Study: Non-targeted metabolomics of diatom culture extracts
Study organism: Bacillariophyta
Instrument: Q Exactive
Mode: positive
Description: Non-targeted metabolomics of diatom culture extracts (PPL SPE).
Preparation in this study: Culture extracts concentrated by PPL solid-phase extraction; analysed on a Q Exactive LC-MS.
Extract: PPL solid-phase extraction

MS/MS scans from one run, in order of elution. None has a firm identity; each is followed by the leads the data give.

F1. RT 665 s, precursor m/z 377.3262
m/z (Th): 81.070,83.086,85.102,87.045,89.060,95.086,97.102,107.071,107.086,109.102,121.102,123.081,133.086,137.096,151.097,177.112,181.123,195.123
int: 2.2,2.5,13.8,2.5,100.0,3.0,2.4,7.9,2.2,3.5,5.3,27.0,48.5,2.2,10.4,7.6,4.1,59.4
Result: Tentatively 2-[2-[2-(2-tridecoxyethoxy)ethoxy]ethoxy]ethanol, CCCCCCCCCCCCCOCCOCCOCCOCCO or a related isomer (C21H44O5, [M+H]+).
Chance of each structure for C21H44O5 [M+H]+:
2-[2-[2-(2-tridecoxyethoxy)ethoxy]ethoxy]ethanol, CCCCCCCCCCCCCOCCOCCOCCOCCO (61%)
something else (39%)
Assigned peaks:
m/z 85.102 C6H13+
m/z 107.071 C4H11O3+
m/z 151.097 C6H15O4+
m/z 181.123 C11H17O2+
m/z 195.123 C8H19O5+

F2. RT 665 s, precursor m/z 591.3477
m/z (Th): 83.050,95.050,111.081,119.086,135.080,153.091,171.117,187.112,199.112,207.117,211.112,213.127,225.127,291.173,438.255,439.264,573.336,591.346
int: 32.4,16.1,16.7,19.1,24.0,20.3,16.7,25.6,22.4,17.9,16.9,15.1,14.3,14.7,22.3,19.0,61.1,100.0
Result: Ranked ion formulas (unconfirmed): C40H47O4+ 0.82. Assuming C40H47O4+: main product ions: 573.336 C40H45O3+, 439.264 C31H35O2+, 225.127 C16H17O+, 213.127 C15H17O+, 211.112 C15H15O+, 207.117 C16H15+, 199.112 C14H15O+, 187.112 C13H15O+, 171.117 C13H15+, 153.091 C9H13O2+, 119.086 C9H11+, 111.081 C7H11O+, 95.050 C6H7O+, 83.050 C5H7O+.

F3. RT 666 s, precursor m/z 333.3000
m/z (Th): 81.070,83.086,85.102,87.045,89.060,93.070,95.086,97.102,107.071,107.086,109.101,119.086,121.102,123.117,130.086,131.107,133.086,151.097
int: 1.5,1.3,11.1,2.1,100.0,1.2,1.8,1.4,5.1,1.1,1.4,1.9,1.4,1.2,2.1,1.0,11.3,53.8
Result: Tentatively 2-[2-(2-tridecoxyethoxy)ethoxy]ethanol, CCCCCCCCCCCCCOCCOCCOCCO or a related isomer (C19H40O4, [M+H]+). Likely class: Organooxygen compounds.
Chance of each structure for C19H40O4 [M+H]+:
2-[2-(2-tridecoxyethoxy)ethoxy]ethanol, CCCCCCCCCCCCCOCCOCCOCCO (61%)
2-[2-[2-(11-methyldodecoxy)ethoxy]ethoxy]ethanol, CC(C)CCCCCCCCCCOCCOCCOCCO (4%)
something else (35%)
Assigned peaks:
m/z 85.102 C6H13+
m/z 107.071 C4H11O3+
m/z 151.097 C6H15O4+

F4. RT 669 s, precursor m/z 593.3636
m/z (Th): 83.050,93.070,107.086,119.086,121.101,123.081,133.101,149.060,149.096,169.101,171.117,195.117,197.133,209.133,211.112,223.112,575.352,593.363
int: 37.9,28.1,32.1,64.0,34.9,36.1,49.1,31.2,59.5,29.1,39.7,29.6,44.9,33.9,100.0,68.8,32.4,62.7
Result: Ion formula probably C40H49O4+.
Assigned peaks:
m/z 83.050 C5H7O+
m/z 93.070 C7H9+
m/z 107.086 C8H11+
m/z 119.086 C9H11+
m/z 149.060 C9H9O2+
m/z 169.101 C13H13+
m/z 171.117 C13H15+
m/z 195.117 C15H15+
m/z 197.133 C15H17+
m/z 209.133 C16H17+
m/z 211.112 C15H15O+
m/z 223.112 C16H15O+
m/z 575.352 C40H47O3+
m/z 593.363 precursor

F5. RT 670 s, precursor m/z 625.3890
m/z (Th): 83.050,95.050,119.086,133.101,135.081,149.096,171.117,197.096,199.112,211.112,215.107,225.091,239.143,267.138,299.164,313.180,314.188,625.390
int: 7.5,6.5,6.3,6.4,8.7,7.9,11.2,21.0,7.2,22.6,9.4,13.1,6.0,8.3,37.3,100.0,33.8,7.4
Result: Ranked ion formulas (unconfirmed): C41H53O5+ 0.64. If right, neutral C41H52O5, [M+H]+. Assuming C41H53O5+: fragment formulas: 313.180 C20H25O3+, 299.164 C19H23O3+, 267.138 C18H19O2+, 239.143 C17H19O+, 225.091 C15H13O2+, 215.107 C14H15O2+, 211.112 C15H15O+, 199.112 C14H15O+, 197.096 C14H13O+, 171.117 C13H15+, 119.086 C9H11+, 95.050 C6H7O+, 83.050 C5H7O+.

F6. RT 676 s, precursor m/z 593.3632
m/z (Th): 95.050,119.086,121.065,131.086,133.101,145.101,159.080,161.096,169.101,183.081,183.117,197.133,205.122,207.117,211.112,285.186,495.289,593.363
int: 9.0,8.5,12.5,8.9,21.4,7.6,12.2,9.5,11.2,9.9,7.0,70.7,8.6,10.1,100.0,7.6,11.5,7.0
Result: Ion formula probably C40H49O4+.
Assigned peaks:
m/z 95.050 C6H7O+
m/z 119.086 C9H11+
m/z 121.065 C8H9O+
m/z 131.086 C10H11+
m/z 159.080 C11H11O+
m/z 161.096 C11H13O+
m/z 169.101 C13H13+
m/z 183.081 C13H11O+
m/z 183.117 C14H15+
m/z 197.133 C15H17+
m/z 205.122 C13H17O2+
m/z 207.117 C16H15+
m/z 211.112 C15H15O+
m/z 285.186 C19H25O2+
m/z 495.289 C34H39O3+
m/z 593.363 precursor

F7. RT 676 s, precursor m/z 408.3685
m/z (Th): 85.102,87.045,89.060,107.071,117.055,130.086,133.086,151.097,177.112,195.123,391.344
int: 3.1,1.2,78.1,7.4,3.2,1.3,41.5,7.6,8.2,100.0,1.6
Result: Tentatively 2-[2-[2-(2-tetradecoxyethoxy)ethoxy]ethoxy]ethanol, CCCCCCCCCCCCCCOCCOCCOCCOCCO or a related isomer (C22H46O5, [M+NH4]+). Likely class: Organooxygen compounds.
Chance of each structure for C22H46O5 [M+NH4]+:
2-[2-[2-(2-tetradecoxyethoxy)ethoxy]ethoxy]ethanol, CCCCCCCCCCCCCCOCCOCCOCCOCCO (64%)
something else (36%)
Assigned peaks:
m/z 107.071 C4H11O3+
m/z 151.097 C6H15O4+
m/z 195.123 C8H19O5+

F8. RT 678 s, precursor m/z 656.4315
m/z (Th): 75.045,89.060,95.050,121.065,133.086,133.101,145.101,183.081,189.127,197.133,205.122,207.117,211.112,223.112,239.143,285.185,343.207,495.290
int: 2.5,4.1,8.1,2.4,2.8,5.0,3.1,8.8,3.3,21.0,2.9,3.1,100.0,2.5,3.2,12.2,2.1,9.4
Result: Ranked ion formulas (unconfirmed): C42H58NO5+ 0.55. Assuming C42H58NO5+: fragments: 495.290 C34H39O3+, 285.185 C19H25O2+, 211.112 C15H15O+, 197.133 C15H17+, 183.081 C13H11O+, 95.050 C6H7O+.

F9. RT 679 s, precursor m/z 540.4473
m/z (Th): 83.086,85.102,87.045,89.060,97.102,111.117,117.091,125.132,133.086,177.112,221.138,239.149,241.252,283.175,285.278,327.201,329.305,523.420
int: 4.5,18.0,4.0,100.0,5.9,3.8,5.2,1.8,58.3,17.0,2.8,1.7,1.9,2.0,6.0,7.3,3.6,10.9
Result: Tentatively CCCCCCCCCCCCCCOCCOCCOCCOCCOCCOCCOCCO or a related isomer (C28H58O8, [M+NH4]+). Likely class: Organooxygen compounds.
Chance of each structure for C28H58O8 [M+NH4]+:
CCCCCCCCCCCCCCOCCOCCOCCOCCOCCOCCOCCO (53%)
something else (47%)
Assigned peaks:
m/z 83.086 C6H11+
m/z 85.102 C6H13+
m/z 97.102 C7H13+
m/z 117.091 C6H13O2+
m/z 285.278 C18H37O2+
m/z 327.201 C14H31O8+
m/z 523.420 C28H59O8+

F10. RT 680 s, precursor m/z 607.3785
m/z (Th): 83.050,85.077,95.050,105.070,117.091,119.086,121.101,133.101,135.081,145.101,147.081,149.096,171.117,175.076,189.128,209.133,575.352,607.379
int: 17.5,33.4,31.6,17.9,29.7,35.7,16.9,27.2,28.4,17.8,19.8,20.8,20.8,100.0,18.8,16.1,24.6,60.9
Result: Losses from the precursor: CH4O to 575.352. Fragments with one fitting formula: 171.117 C13H15+, 119.086 C9H11+, 117.091 C6H13O2+, 105.070 C8H9+, 95.050 C6H7O+.

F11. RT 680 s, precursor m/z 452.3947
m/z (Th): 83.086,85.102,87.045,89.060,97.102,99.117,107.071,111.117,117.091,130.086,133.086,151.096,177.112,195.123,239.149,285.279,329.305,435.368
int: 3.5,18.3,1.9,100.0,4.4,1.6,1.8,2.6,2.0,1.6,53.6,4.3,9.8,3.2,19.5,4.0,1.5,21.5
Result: [M+NH4]+ of C24H50O6; probably CCCCCCCCCCCCCCOCCOCCOCCOCCOCCO or a near isomer. Likely class: Organooxygen compounds.
Chance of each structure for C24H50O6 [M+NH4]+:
CCCCCCCCCCCCCCOCCOCCOCCOCCOCCO (73%)
something else (27%)
Assigned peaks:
m/z 85.102 C6H13+
m/z 97.102 C7H13+
m/z 151.096 C6H15O4+
m/z 239.149 C10H23O6+
m/z 435.368 C24H51O6+

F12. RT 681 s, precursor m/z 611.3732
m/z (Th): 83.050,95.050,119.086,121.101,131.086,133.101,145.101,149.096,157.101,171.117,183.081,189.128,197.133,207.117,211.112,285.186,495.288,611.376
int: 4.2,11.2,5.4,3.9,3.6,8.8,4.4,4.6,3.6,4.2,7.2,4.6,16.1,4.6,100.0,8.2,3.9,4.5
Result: Likely siloxane background ion. This scan alone may not settle the call.

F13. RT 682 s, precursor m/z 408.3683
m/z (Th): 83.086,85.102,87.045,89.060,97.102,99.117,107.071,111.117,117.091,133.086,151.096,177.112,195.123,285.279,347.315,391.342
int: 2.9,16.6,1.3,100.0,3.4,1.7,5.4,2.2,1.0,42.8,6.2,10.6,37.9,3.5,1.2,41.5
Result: Tentatively 2-[2-[2-(2-tetradecoxyethoxy)ethoxy]ethoxy]ethanol, CCCCCCCCCCCCCCOCCOCCOCCOCCO or a related isomer (C22H46O5, [M+NH4]+). Likely class: Organooxygen compounds.
Chance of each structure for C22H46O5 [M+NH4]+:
2-[2-[2-(2-tetradecoxyethoxy)ethoxy]ethoxy]ethanol, CCCCCCCCCCCCCCOCCOCCOCCOCCO (69%)
something else (31%)
Assigned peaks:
m/z 85.102 C6H13+
m/z 107.071 C4H11O3+
m/z 151.096 C6H15O4+
m/z 195.123 C8H19O5+
m/z 391.342 C22H47O5+

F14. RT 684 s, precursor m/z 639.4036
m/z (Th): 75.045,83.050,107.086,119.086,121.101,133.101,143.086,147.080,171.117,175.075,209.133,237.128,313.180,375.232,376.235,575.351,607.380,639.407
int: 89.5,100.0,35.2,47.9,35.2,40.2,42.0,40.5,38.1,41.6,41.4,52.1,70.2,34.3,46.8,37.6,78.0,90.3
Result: Fragments with one fitting formula: 171.117 C13H15+, 143.086 C11H11+, 119.086 C9H11+, 107.086 C8H11+.

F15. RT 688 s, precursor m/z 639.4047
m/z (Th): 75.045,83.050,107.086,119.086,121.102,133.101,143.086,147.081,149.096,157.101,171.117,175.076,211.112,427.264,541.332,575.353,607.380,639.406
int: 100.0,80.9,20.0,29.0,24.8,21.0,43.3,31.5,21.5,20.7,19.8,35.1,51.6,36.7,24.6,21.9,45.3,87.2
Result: Losses from the precursor: CH4O to 607.380. Fragments with one fitting formula: 171.117 C13H15+, 157.101 C12H13+, 143.086 C11H11+, 119.086 C9H11+, 107.086 C8H11+.

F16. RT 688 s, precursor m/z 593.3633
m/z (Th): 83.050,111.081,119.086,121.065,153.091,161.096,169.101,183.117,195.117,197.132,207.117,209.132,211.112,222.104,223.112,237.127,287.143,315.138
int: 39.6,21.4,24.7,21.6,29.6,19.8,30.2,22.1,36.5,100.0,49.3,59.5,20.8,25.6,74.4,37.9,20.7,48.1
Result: Ion formula probably C40H49O4+.
Assigned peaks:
m/z 83.050 C5H7O+
m/z 111.081 C7H11O+
m/z 119.086 C9H11+
m/z 121.065 C8H9O+
m/z 153.091 C9H13O2+
m/z 161.096 C11H13O+
m/z 169.101 C13H13+
m/z 183.117 C14H15+
m/z 195.117 C15H15+
m/z 197.132 C15H17+
m/z 207.117 C16H15+
m/z 209.132 C16H17+
m/z 211.112 C15H15O+
m/z 222.104 C16H14O+•
m/z 223.112 C16H15O+
m/z 237.127 C17H17O+
m/z 287.143 C21H19O+
m/z 315.138 C22H19O2+

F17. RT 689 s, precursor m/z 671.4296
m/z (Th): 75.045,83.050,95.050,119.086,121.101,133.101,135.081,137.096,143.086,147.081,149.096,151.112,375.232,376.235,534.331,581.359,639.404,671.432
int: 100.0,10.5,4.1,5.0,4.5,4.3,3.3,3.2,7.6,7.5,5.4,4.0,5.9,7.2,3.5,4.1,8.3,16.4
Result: Fragments with one fitting formula: 143.086 C11H11+.

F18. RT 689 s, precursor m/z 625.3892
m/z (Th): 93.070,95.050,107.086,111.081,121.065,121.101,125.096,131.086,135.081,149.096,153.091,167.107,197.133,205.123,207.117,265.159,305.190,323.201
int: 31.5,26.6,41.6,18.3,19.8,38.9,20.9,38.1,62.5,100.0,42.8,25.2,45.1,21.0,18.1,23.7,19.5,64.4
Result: Ranked ion formulas (unconfirmed): C41H53O5+ 0.70. If right, neutral C41H52O5, [M+H]+. Assuming C41H53O5+: main product ions: 323.201 C22H27O2+, 305.190 C22H25O+, 265.159 C19H21O+, 207.117 C16H15+, 205.123 C13H17O2+, 197.133 C15H17+, 167.107 C10H15O2+, 153.091 C9H13O2+, 131.086 C10H11+, 125.096 C8H13O+, 121.065 C8H9O+, 111.081 C7H11O+, 107.086 C8H11+, 95.050 C6H7O+, 93.070 C7H9+.

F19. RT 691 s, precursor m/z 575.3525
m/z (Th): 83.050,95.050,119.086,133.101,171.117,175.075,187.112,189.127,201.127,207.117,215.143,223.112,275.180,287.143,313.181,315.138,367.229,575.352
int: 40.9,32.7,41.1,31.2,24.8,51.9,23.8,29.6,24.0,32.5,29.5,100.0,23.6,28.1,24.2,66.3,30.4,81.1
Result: Fragments with one fitting formula: 171.117 C13H15+, 119.086 C9H11+, 95.050 C6H7O+. Ranked ion formulas (unconfirmed): C40H47O3+ 0.45.

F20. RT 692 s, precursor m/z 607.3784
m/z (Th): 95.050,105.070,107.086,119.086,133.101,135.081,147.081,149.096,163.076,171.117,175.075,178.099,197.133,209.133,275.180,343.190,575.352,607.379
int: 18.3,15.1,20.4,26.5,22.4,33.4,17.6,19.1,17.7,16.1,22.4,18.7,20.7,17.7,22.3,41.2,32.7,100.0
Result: Losses from the precursor: CH4O to 575.352. Ranked ion formulas (unconfirmed): C41H51O4+ 0.63. If right, neutral C41H50O4, [M+H]+. Assuming C41H51O4+: fragments: 575.352 C40H47O3+, 343.190 C21H27O4+, 275.180 C21H23+, 209.133 C16H17+, 197.133 C15H17+, 175.075 C11H11O2+, 171.117 C13H15+, 163.076 C10H11O2+, 147.081 C10H11O+, 119.086 C9H11+, 107.086 C8H11+, 105.070 C8H9+, 95.050 C6H7O+.

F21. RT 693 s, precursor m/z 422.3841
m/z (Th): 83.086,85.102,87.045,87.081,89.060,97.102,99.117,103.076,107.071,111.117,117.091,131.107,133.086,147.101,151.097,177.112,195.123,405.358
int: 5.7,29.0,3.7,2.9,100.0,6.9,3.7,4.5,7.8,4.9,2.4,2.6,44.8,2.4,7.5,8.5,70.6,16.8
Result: Tentatively 2-[2-[2-(2-pentadecoxyethoxy)ethoxy]ethoxy]ethanol, CCCCCCCCCCCCCCCOCCOCCOCCOCCO or a related isomer (C23H48O5, [M+NH4]+). Likely class: Organooxygen compounds.
Chance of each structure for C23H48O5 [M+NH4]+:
2-[2-[2-(2-pentadecoxyethoxy)ethoxy]ethoxy]ethanol, CCCCCCCCCCCCCCCOCCOCCOCCOCCO (55%)
something else (45%)
Assigned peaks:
m/z 83.086 C6H11+
m/z 85.102 C6H13+
m/z 97.102 C7H13+
m/z 103.076 C5H11O2+
m/z 107.071 C4H11O3+
m/z 111.117 C8H15+
m/z 151.097 C6H15O4+
m/z 195.123 C8H19O5+
m/z 405.358 C23H49O5+

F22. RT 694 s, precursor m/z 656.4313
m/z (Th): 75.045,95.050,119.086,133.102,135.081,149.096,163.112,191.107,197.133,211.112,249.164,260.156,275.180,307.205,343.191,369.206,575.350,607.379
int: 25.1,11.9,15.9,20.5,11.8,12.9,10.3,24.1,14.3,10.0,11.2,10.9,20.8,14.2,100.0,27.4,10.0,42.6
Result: Ranked ion formulas (unconfirmed): C42H58NO5+ 0.58. Assuming C42H58NO5+: fragments: 607.379 C41H51O4+, 369.206 C23H29O4+, 343.191 C21H27O4+, 307.205 C22H27O+, 275.180 C21H23+, 249.164 C19H21+, 211.112 C15H15O+, 197.133 C15H17+, 191.107 C12H15O2+, 163.112 C11H15O+, 119.086 C9H11+, 95.050 C6H7O+, 75.045 C3H7O2+.

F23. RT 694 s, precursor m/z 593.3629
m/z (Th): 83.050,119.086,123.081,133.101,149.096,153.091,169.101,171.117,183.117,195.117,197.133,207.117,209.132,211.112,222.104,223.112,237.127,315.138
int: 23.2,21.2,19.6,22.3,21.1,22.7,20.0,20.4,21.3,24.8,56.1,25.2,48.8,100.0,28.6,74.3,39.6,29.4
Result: Ion formula probably C40H49O4+.
Assigned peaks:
m/z 83.050 C5H7O+
m/z 119.086 C9H11+
m/z 153.091 C9H13O2+
m/z 169.101 C13H13+
m/z 171.117 C13H15+
m/z 183.117 C14H15+
m/z 195.117 C15H15+
m/z 197.133 C15H17+
m/z 207.117 C16H15+
m/z 209.132 C16H17+
m/z 211.112 C15H15O+
m/z 222.104 C16H14O+•
m/z 223.112 C16H15O+
m/z 237.127 C17H17O+
m/z 315.138 C22H19O2+

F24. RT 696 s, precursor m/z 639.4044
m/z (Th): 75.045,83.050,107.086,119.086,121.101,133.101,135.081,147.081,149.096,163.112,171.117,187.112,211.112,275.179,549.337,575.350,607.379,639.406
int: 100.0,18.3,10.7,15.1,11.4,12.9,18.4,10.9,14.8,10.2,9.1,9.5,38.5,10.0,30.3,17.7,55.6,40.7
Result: Losses from the precursor: CH4O to 607.379. Fragments with one fitting formula: 163.112 C11H15O+, 119.086 C9H11+, 107.086 C8H11+.

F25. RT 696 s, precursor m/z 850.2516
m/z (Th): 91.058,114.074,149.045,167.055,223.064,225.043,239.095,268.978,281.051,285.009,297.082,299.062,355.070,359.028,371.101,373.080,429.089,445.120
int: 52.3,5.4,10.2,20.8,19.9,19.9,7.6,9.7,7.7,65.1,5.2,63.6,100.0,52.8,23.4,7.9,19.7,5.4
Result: Likely siloxane background ion.
